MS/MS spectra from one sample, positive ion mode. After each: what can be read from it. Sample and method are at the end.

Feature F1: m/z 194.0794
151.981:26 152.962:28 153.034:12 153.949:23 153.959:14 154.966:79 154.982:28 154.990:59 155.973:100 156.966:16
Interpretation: Likely inorganic or metal-containing ion. A better scan would help confirm this. Estimated probability 0.70. Retention time: 3.1 min.

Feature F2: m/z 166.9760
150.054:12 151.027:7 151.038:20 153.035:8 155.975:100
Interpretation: Likely inorganic or metal-containing ion. A better scan would help confirm this. Estimated probability 0.76. Retention time: 3.1 min.

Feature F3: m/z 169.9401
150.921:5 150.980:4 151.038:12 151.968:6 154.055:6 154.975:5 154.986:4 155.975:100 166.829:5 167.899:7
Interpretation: Likely inorganic or metal-containing ion. Estimated probability 0.65. Retention time: 3.1 min.

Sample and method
Run type: blank
Method: UPLC-QTOF DDA MS/MS, 1 uL injection
Dataset: Zostera 171106 CDWpeak 150-1200mz
